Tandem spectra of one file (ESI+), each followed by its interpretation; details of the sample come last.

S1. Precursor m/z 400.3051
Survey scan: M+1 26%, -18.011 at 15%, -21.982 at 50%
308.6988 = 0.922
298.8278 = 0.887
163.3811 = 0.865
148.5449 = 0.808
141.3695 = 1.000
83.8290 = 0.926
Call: Best ion formula, uncertain: C22H42NO5+. This scan alone may not settle the call. Some main peaks are unassigned, so the spectrum may be mixed. RT = 48 s Collision energy 50.

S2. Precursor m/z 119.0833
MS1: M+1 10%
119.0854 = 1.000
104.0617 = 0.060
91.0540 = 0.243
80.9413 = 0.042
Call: Best ion formula, uncertain: C9H11+. Estimated probability 0.72. RT = 49 s Collision energy 50.
Annotated peaks: 91.0540 C7H7+ (C2H4 lost); 104.0617 C8H8+•; 119.0854 C9H11+ precursor

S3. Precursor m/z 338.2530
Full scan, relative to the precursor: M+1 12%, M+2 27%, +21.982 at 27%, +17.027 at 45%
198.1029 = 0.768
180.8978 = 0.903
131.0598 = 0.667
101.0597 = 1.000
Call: Ion formula C16H36NO6+; adduct and structure open. This scan alone may not settle the call. Some main peaks are unassigned, so the spectrum may be mixed. RT = 49 s Collision energy 50.

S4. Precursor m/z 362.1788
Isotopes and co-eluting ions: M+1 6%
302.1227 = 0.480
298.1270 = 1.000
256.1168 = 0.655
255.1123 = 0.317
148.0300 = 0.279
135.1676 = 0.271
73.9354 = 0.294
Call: Best ion formula, uncertain: C16H28NO8+. This scan alone may not settle the call. RT = 49 s Collision energy 50.

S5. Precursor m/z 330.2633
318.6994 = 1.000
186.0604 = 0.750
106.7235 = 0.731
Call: Best ion formula, uncertain: C18H36NO4+. This ion alone may not settle the call. Some main peaks are unassigned, so the spectrum may be mixed. The spectrum may be mixed. RT = 49 s Collision energy 50.

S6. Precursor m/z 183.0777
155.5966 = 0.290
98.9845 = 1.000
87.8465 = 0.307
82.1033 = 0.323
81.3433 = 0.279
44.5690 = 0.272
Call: Ion formula C6H16O4P+; adduct and structure open. This scan alone may not settle the call. Some main peaks are unassigned, so the spectrum may be mixed. The spectrum may be mixed. RT = 50 s Collision energy 50.

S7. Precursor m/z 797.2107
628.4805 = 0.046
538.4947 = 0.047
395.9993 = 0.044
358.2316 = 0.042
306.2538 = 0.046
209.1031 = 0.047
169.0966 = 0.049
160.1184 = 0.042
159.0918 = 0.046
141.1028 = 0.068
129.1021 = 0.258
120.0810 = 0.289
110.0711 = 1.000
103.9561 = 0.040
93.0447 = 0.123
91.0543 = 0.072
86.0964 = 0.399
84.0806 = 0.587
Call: Small ions: 129.1021 C6H13N2O+, 120.0810 C8H10N+, 110.0711 C5H8N3+, 93.0447 C5H5N2+, 91.0543 C7H7+, 86.0964 C5H12N+, 84.0806 C5H10N+. Possible markers: 120.0810 (phenylalanine immonium), 110.0711 (histidine immonium), 86.0964 (leucine or isoleucine immonium). The spectrum may be mixed. RT = 61 s Collision energy 50.

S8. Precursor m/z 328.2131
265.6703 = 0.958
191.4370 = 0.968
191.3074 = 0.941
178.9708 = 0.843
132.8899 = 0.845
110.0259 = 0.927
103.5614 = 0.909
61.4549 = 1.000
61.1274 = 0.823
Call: Best ion formula, uncertain: C14H32NO7+. The selected precursor is its M+2 isotope peak. The spectrum may be mixed. RT = 65 s Collision energy 50.

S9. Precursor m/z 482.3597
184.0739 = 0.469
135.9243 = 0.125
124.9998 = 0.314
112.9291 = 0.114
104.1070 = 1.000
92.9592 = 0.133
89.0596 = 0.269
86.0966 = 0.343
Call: A weak lead: LPC O-16:0, C24H52NO6P, [M+H]+. Estimated probability 0.59. The spectrum may be mixed. RT = 96 s Collision energy 50.
Annotated peaks: 86.0966 C5H12N+; 104.1070 C5H14NO+; 124.9998 C2H6O4P+; 184.0739 C5H15NO4P+

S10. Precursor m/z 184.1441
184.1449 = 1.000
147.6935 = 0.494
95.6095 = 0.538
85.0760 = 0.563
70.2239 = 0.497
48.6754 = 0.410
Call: Best ion formula, uncertain: C9H18N3O+. This scan alone may not settle the call. Some main peaks are unassigned, so the spectrum may be mixed. RT = 180 s Collision energy 50.

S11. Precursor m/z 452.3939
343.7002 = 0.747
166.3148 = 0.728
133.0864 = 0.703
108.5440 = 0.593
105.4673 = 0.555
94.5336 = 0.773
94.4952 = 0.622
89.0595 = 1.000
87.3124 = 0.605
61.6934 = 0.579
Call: Best ion formula, uncertain: C24H54NO6+. Some main peaks are unassigned, so the spectrum may be mixed. RT = 317 s Collision energy 50.

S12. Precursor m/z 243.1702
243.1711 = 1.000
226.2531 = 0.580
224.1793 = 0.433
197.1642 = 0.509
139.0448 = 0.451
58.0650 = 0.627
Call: Best ion formula, uncertain: C12H23N2O3+. This scan alone may not settle the call. RT = 317 s Collision energy 50.

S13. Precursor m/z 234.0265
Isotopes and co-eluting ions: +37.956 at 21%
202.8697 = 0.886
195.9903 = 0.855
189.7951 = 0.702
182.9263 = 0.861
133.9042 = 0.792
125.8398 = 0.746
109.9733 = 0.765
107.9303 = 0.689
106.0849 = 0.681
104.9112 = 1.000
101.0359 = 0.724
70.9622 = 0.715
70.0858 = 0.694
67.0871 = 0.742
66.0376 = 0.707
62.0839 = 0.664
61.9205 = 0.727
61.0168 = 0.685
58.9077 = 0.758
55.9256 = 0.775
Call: Likely inorganic or metal-containing ion. Estimated probability 0.65. RT = 325 s Collision energy 50.

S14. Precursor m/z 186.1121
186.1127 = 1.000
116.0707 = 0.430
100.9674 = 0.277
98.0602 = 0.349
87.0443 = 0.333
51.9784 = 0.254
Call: C9H16NO3+; most likely C9H15NO3 as [M+H]+. No structure assigned. Estimated probability 0.80. The spectrum may be mixed. RT = 421 s Collision energy 50.
Annotated peaks: 87.0443 C4H7O2+ (C5H9NO lost); 98.0602 C5H8NO+ (C4H8O2 lost); 116.0707 C5H10NO2+ (C4H6O lost); 186.1127 C9H16NO3+ precursor

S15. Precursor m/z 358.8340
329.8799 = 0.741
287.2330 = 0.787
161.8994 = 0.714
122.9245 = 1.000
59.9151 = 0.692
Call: Likely inorganic or metal-containing ion. Estimated probability 0.65. RT = 449 s Collision energy 50.

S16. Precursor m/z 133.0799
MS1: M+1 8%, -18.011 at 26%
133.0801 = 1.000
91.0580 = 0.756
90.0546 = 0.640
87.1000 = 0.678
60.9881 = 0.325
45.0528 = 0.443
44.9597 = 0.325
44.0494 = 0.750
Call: Ion formula C4H10N3O2+; adduct and structure open. The selected precursor is its M+1 isotope peak. RT = 549 s Collision energy 50.

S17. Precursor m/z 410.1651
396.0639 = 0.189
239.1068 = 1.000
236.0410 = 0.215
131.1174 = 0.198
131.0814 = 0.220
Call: Small ions: 131.1174 C6H15N2O+, 131.0814 C5H11N2O2+. RT = 576 s Collision energy 50.

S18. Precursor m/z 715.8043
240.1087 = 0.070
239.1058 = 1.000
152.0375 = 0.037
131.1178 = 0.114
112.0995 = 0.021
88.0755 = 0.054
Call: Small ions: 131.1178 C6H15N2O+, 88.0755 C4H10NO+. RT = 584 s Collision energy 50.

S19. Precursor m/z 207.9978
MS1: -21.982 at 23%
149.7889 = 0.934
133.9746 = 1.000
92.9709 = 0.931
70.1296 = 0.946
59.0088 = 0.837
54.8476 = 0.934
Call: Best ion formula, uncertain: C3H8NNaO6P+. Some main peaks are unassigned, so the spectrum may be mixed. RT = 661 s Collision energy 50.

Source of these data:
MS platform: Thermo Orbitrap Exploris 240
Run type: pooled QC
Sample: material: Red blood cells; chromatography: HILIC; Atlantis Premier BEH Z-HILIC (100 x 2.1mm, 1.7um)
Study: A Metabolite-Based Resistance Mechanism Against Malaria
